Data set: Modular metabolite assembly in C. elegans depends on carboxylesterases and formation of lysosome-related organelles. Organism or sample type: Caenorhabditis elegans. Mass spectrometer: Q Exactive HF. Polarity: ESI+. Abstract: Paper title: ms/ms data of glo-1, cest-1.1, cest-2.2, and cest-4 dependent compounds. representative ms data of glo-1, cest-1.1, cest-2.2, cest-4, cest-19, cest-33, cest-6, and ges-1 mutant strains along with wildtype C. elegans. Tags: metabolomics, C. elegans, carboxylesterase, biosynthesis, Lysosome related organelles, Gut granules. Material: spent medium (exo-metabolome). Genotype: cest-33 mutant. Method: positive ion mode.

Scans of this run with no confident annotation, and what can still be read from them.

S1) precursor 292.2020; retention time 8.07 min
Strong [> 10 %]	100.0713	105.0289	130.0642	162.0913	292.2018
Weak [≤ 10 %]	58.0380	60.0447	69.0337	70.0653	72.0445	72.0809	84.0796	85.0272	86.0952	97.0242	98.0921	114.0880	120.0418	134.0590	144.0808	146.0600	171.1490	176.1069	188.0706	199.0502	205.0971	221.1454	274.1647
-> Ion C16H26N3O2+, likely [M+H]+ of C16H25N3O2; structure open. (p = 0.83).
Assigned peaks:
  72.0809: C4H10N+
  84.0796: C5H10N+
  86.0952: C5H12N+
  130.0642: C9H8N+
  162.0913: C10H12NO+
  292.2018: precursor

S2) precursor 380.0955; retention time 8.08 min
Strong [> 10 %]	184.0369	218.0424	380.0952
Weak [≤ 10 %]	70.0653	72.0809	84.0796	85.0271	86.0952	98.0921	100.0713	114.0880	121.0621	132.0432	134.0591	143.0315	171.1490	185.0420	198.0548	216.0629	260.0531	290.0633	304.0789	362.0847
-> Ion C15H19NNaO9+, likely [M+Na]+ of C15H19NO9; structure open. (p = 0.75).
Assigned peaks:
  84.0796: C5H10N+
  86.0952: C5H12N+
  143.0315: C4H8NaO4+
  184.0369: C9H7NNaO2+
  218.0424: C9H9NNaO4+
  304.0789: C13H15NNaO6+
  380.0952: precursor
Ranked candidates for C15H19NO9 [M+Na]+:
  16% cyclo-dopa 5-O-glucoside, O=C(O)C1Cc2cc(OC3OC(CO)C(O)C(O)C3O)c(O)cc2N1
  84% other

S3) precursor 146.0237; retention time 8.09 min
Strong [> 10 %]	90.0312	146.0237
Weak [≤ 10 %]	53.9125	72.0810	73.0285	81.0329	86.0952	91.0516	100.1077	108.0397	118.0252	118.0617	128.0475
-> Best ion formula, uncertain: C8H4NO2+. The call may need more than this one scan.
